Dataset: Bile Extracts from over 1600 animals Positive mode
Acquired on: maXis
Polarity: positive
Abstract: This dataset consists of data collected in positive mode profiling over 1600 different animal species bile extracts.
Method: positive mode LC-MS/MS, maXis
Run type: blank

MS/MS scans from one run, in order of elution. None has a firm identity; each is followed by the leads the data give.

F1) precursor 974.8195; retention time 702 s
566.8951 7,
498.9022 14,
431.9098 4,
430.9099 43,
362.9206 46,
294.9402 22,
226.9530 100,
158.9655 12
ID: Reads as salt cluster ion (C14H14O28Na15+). Estimated probability 0.65.

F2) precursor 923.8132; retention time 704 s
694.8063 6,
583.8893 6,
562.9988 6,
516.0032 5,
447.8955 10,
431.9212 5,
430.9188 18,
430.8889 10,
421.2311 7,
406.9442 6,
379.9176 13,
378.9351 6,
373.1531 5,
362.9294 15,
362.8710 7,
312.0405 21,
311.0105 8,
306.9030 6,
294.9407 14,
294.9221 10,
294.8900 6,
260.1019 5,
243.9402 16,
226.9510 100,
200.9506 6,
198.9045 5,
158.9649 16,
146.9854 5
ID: Tentative composition C60H107O6+. Another ion of the same compound would help confirm this. Much of the strong signal is not assigned to this ion.

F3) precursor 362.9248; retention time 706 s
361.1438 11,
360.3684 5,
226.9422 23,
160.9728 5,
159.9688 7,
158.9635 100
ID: Reads as inorganic or metal-containing ion. This scan alone may not settle the call. Estimated probability 0.78.

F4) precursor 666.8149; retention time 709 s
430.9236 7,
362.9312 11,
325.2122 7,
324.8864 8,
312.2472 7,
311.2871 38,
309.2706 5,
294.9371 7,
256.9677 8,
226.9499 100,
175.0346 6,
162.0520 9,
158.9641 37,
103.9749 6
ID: Reads as inorganic or metal-containing ion. Estimated probability 0.80.

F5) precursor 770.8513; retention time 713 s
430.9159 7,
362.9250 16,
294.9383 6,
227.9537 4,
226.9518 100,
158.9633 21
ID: Reads as salt cluster ion (C11H7O18F6Na10+). This scan alone may not settle the call. Estimated probability 0.88.

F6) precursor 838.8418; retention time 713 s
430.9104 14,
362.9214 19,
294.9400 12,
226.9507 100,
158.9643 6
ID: Reads as salt cluster ion (C12H8O20F6Na11+). Estimated probability 0.89.

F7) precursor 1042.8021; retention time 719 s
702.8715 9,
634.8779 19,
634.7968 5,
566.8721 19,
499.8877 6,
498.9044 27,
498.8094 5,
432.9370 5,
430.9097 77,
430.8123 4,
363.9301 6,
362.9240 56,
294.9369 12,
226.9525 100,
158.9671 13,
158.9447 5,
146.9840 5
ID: Reads as salt cluster ion (C15H13O28F3Na15+). Estimated probability 0.95.

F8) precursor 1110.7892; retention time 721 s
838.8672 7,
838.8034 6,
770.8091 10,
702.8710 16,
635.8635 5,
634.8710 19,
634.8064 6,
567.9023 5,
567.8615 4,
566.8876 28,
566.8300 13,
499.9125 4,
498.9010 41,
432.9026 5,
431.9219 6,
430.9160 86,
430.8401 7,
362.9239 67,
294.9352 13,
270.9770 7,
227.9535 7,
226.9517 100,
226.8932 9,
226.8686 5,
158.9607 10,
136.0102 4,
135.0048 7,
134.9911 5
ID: Reads as salt cluster ion (C16H12O28F6Na15+). Estimated probability 0.90.

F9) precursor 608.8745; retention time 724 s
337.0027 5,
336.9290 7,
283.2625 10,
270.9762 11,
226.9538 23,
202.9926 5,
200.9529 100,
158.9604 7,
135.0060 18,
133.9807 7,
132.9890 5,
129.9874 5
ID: Reads as inorganic or metal-containing ion. Estimated probability 0.80.

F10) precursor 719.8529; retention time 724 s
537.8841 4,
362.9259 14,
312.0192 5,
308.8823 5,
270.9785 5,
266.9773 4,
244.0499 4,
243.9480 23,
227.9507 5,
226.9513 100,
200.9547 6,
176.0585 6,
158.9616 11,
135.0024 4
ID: Reads as salt cluster ion (C9H9NO21Na11+). This scan alone may not settle the call. Estimated probability 0.82.

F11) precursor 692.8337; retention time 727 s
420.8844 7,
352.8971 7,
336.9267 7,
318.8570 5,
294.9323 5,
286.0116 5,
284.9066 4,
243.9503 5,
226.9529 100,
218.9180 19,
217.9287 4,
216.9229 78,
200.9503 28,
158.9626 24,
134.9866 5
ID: Reads as inorganic or metal-containing ion. Estimated probability 0.80.

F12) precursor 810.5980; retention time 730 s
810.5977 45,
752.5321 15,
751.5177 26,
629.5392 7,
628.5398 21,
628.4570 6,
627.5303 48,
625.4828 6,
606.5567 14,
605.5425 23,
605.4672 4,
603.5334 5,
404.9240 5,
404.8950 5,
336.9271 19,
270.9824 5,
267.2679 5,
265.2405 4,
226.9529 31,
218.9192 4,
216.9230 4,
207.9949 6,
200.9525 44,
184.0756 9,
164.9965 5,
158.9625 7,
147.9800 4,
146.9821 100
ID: Tentative composition C46H85NO8P+. Much of the strong signal is not assigned to this ion.

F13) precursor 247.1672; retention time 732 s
228.2528 5,
189.1146 5 C10H13N4+ (loss of C2H6N2),
165.1123 13 C8H13N4+ (loss of C4H6N2),
148.0850 35,
125.0835 8 C5H9N4+,
124.0866 100 C6H10N3+,
107.0628 8
ID: Tentative composition C12H19N6+. Estimated probability 0.74.

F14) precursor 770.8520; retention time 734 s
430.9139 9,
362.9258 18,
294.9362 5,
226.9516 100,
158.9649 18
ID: Reads as salt cluster ion (C11H7O18F6Na10+). This scan alone may not settle the call. Estimated probability 0.88.

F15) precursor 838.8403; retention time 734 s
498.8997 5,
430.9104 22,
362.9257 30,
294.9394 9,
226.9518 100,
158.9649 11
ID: Reads as salt cluster ion (C12H8O20F6Na11+). Estimated probability 0.89.

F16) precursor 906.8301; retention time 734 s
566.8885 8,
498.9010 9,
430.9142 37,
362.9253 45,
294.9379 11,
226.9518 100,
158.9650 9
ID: Reads as salt cluster ion (C13H13O26Na14+). Estimated probability 0.90.

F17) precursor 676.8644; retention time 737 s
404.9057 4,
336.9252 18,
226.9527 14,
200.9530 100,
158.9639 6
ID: Reads as inorganic or metal-containing ion. Estimated probability 0.80.
